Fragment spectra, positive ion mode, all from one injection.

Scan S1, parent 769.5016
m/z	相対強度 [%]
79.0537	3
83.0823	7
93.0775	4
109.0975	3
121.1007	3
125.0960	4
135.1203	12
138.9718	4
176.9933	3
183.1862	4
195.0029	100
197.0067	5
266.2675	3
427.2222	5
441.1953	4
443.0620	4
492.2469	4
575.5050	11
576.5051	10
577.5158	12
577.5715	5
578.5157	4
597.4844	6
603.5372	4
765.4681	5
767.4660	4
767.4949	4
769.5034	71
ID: Tentative composition C40H75NaO10P+. Eluted at 481 s.
Fragment ions: 125.0960 C8H13O+ | 195.0029 C3H9NaO6P+ | 769.5034 precursor

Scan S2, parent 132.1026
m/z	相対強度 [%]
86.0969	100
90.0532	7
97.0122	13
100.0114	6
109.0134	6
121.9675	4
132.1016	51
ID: Likely formula C6H13NO2 ([M+H]+, ion C6H14NO2+). This scan alone may not settle the call. Eluted at 482 s.
Candidates for C6H13NO2 [M+H]+, with the chance of each: Leucine, CC(C)CC(N)C(=O)O: 47% | Isoleucine, CCC(C)C(N)C(=O)O: 6% | not listed: 47%
Fragment ions: 86.0969 C5H12N+ | 132.1016 precursor

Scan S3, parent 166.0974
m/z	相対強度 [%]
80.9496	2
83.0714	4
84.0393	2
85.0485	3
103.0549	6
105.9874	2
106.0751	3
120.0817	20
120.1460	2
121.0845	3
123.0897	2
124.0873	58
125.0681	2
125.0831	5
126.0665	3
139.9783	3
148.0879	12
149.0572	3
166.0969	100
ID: Likely formula C8H11N3O ([M+H]+, ion C8H12N3O+). Eluted at 489 s.
Fragment ions: 124.0873 C6H10N3+ | 126.0665 C5H8N3O+ | 148.0879 C8H10N3+ | 166.0969 precursor

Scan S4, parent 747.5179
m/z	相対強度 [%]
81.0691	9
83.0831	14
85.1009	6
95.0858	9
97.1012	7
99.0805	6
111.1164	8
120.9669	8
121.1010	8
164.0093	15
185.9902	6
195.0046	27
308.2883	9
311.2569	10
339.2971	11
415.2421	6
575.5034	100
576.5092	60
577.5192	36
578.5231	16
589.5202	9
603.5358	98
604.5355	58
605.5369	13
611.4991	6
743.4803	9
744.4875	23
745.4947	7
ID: Likely formula C40H75O10P ([M+H]+, ion C40H76O10P+). Likely class: Glycerophospholipids. Eluted at 489 s.
Fragment ions: 81.0691 C6H9+ | 85.1009 C6H13+ | 95.0858 C7H11+ | 97.1012 C7H13+ | 99.0805 C6H11O+ | 111.1164 C8H15+ | 121.1010 C9H13+ | 195.0046 C5H8O6P+ | 311.2569 C19H35O3+ | 575.5034 C37H67O4+ | 576.5092 C37H68O4+• | 577.5192 C37H69O4+ | 589.5202 C38H69O4+ | 603.5358 C39H71O4+ | 611.4991 C33H72O7P+

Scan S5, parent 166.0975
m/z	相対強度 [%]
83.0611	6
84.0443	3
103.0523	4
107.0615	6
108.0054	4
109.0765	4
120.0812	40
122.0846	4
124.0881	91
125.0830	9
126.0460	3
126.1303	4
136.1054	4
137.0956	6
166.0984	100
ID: Likely formula C8H11N3O ([M+H]+, ion C8H12N3O+). Eluted at 490 s.

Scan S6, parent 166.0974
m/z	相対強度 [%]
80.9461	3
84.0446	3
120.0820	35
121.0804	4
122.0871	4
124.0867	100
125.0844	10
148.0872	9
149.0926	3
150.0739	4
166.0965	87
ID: Likely formula C8H11N3O ([M+H]+, ion C8H12N3O+). Eluted at 491 s.
Fragment ions: 124.0867 C6H10N3+ | 148.0872 C8H10N3+ | 166.0965 precursor

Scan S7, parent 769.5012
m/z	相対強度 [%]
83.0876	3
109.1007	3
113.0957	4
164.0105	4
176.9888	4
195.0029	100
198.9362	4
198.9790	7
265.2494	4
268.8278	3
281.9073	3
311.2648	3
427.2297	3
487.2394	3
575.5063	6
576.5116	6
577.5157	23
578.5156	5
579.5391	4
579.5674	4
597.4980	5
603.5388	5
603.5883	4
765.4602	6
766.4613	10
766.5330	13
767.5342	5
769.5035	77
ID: Tentative composition C40H75NaO10P+. Eluted at 491 s.
Fragment ions: 195.0029 C3H9NaO6P+ | 198.9790 C7H4O5P+ | 575.5063 C37H67O4+ | 603.5388 C39H71O4+ | 769.5035 precursor

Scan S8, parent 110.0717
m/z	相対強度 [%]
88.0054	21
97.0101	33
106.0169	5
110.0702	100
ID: Likely formula C5H7N3 ([M+H]+, ion C5H8N3+). Eluted at 492 s.

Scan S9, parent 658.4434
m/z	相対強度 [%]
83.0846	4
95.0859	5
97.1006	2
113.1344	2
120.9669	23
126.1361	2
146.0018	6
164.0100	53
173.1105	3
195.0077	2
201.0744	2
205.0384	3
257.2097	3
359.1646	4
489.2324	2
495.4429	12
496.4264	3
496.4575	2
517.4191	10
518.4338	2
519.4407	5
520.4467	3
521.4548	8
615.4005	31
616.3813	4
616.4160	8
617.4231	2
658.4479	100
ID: Fragments with one fitting formula: 95.0859 C7H11+, 83.0846 C6H11+. Eluted at 494 s.

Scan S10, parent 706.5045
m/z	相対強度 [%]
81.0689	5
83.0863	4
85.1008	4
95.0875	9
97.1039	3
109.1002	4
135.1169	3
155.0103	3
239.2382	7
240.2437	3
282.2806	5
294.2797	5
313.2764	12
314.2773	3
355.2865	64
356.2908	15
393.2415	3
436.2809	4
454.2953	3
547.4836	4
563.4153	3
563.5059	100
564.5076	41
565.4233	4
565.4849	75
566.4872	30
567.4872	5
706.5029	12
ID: Tentatively CCCCCCCCCCCCCC(=O)NCCOP(=O)(O)OCC(COC(=O)CCCCCCCCC)OC(=O)CCCCCCC or a related isomer (C37H72NO9P, [M+H]+). Likely class: Glycerophospholipids. Eluted at 495 s.
Fragment ions: 81.0689 C6H9+ | 85.1008 C6H13+ | 239.2382 C16H31O+ | 282.2806 C18H36NO+ | 294.2797 C19H36NO+ | 313.2764 C22H35N+• | 436.2809 C21H43NO6P+ | 547.4836 C32H68O4P+ | 563.5059 C36H67O4+ | 565.4849 C35H65O5+ | 706.5029 precursor

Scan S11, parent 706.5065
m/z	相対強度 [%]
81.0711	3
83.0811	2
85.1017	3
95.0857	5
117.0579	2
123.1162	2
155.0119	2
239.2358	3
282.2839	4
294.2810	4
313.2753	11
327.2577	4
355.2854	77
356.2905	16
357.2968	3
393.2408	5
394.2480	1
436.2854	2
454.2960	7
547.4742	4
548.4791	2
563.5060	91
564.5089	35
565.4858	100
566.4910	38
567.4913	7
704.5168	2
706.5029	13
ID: Likely formula C37H72NO9P ([M+H]+, ion C37H73NO9P+). Eluted at 496 s.
Candidates for C37H72NO9P [M+H]+, with the chance of each: CCCCCCCCCCCCCCCC(=O)OC(COC(C)=O)COP(=O)(O)OCCNC(=O)CCCCCCCCCCCCC: 10% | CCCCCCCCCCCCCCCC(=O)OCC(COP(=O)(O)OCCNC(=O)CCCCCCCCCCCCC)OC(C)=O: 10% | not listed: 80%
Fragment ions: 95.0857 C7H11+ | 313.2753 C19H37O3+ | 355.2854 C21H39O4+ | 393.2408 C19H38O6P+ | 454.2960 C21H45NO7P+ | 563.5060 C36H67O4+ | 565.4858 C35H65O5+ | 706.5029 precursor

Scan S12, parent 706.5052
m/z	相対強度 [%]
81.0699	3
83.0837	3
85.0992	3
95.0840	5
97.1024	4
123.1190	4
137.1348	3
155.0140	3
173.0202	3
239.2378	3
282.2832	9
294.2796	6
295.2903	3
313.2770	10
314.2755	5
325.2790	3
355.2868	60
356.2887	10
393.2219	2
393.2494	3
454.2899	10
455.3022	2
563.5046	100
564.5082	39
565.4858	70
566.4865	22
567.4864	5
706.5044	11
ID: Likely formula C37H72NO9P ([M+H]+, ion C37H73NO9P+). Likely class: Glycerophospholipids. Eluted at 498 s.
Fragment ions: 294.2796 C19H36NO+ | 313.2770 C22H35N+• | 563.5046 C36H67O4+ | 565.4858 C35H65O5+ | 706.5044 precursor

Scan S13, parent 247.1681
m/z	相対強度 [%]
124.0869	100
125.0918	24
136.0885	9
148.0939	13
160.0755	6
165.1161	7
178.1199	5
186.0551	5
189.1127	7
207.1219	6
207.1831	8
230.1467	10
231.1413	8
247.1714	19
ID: The ion is C12H19N6+. This scan alone may not settle the call. Eluted at 498 s.
Fragment ions: 124.0869 C6H10N3+ | 189.1127 C10H13N4+

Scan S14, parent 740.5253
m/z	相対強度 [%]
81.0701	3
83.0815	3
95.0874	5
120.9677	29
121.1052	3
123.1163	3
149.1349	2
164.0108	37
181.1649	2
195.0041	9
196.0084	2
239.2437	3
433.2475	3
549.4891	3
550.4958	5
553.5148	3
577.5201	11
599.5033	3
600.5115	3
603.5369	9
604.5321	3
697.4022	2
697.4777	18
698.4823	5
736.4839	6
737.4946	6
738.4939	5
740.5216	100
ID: Likely formula C39H76NO8P ([M+Na]+, ion C39H76NNaO8P+). Likely class: Glycerophospholipids. This scan alone may not settle the call. Eluted at 499 s.
Fragment ions: 81.0701 C6H9+ | 120.9677 C2H2O4P+ | 123.1163 C9H15+ | 599.5033 C37H68NaO4+ | 604.5321 C38H70NO4+ | 697.4777 C37H71NaO8P+ | 740.5216 precursor

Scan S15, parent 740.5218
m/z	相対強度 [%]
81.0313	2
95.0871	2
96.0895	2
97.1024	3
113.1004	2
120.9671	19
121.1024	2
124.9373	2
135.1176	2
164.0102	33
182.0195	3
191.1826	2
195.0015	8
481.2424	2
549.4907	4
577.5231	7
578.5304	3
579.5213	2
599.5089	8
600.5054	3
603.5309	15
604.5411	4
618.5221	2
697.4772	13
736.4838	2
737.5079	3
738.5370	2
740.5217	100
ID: Likely formula C39H76NO8P ([M+Na]+, ion C39H76NNaO8P+). This scan alone may not settle the call. Eluted at 500 s.
Fragment ions: 81.0313 C3H6NaO+ | 135.1176 C10H15+ | 182.0195 C2H10NNaO5P+ | 577.5231 C37H69O4+ | 603.5309 C37H72NaO4+ | 604.5411 C35H75NO4P+ | 618.5221 C35H73NO5P+ | 697.4772 C37H71NaO8P+ | 740.5217 precursor

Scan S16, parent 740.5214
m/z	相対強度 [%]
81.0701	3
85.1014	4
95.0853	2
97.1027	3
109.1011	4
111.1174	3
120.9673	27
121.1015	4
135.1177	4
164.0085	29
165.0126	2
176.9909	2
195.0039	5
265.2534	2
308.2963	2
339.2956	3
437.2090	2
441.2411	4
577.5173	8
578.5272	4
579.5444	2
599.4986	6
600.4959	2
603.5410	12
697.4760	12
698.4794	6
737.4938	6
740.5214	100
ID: Tentative composition C39H76NNaO8P+. This scan alone may not settle the call. Eluted at 501 s.
Fragment ions: 81.0701 C6H9+ | 85.1014 C6H13+ | 95.0853 C7H11+ | 109.1011 C8H13+ | 111.1174 C8H15+ | 121.1015 C9H13+ | 135.1177 C10H15+ | 164.0085 C2H8NNaO4P+ | 195.0039 C3H9NaO6P+ | 265.2534 C18H33O+ | 308.2963 C20H38NO+ | 599.4986 C37H68NaO4+ | 697.4760 C37H71NaO8P+ | 740.5214 precursor

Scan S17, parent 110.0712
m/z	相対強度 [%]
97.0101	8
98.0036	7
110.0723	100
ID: Tentative composition C5H8N3+. Eluted at 511 s.

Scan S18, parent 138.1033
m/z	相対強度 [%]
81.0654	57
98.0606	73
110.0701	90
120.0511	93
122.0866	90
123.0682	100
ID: Tentative composition C7H12N3+. This scan alone may not settle the call. Eluted at 511 s.

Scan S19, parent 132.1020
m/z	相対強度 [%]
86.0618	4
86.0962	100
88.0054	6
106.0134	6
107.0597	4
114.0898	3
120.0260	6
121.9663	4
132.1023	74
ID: Likely formula C6H13NO2 ([M+H]+, ion C6H14NO2+). This scan alone may not settle the call. Eluted at 513 s.
Candidates for C6H13NO2 [M+H]+, with the chance of each: Isoleucine, CCC(C)C(N)C(=O)O: 27% | Leucine, CC(C)CC(N)C(=O)O: 4% | not listed: 69%
Fragment ions: 86.0962 C5H12N+ | 132.1023 precursor

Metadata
Organism: Escherichia coli
MS platform: maXis 4G
Preparation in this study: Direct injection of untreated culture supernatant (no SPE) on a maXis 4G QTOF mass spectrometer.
This injection: setting: American Gut bloom isolates; method: direct injection, maXis 4G; material: culture supernatant; extract: untreated, no SPE
Dataset: AMG Bloom Attack untreated supernatant
Repository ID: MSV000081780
